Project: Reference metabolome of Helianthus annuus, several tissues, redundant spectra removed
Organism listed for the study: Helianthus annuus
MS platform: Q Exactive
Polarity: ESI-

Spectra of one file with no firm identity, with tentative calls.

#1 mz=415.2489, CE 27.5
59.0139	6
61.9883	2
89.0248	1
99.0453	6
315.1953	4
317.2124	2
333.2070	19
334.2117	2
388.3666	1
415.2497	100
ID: The ion is C25H35O5-.

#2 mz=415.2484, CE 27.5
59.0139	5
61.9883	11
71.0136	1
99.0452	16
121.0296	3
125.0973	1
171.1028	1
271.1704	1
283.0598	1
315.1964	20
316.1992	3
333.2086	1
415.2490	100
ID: The ion is C25H35O5-.

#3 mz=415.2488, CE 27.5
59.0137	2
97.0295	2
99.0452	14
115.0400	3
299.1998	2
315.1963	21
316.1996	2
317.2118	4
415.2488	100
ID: The ion is C25H35O5-.

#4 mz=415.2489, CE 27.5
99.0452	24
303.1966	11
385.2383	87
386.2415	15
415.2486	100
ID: C25H35O5-; most likely C25H36O5 as [M-H]-. No structure assigned.

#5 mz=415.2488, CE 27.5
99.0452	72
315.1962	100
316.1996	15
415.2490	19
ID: The ion is C25H35O5-.

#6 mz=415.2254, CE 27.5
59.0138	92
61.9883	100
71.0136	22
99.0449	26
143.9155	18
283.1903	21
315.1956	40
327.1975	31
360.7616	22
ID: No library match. Formula: undetermined. Low-mass fragments fit 71.0136 C3H3O2-, 59.0138 C2H3O2-.

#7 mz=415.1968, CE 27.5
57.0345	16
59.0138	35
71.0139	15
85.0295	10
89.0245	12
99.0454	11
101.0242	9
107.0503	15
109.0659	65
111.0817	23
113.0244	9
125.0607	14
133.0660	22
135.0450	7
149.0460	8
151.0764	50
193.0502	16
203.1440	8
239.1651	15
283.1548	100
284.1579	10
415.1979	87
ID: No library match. Formula: undetermined. Losses from the precursor: C5H8O4 to 283.1548, C6H8O6 to 239.1651. Low-mass fragments fit 149.0460 C5H9O5-, 125.0607 C7H9O2-, 113.0244 C5H5O3-, 111.0817 C7H11O-, 109.0659 C7H9O-, 107.0503 C7H7O-, 101.0242 C4H5O3-, 99.0454 C5H7O2-, 89.0245 C3H5O3-, 85.0295 C4H5O2-, 71.0139 C3H3O2-, 59.0138 C2H3O2-, 57.0345 C3H5O-.

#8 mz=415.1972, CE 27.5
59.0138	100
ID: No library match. Formula candidates: C20H31O9- 0.81. Low-mass fragments fit 59.0138 C2H3O2-.
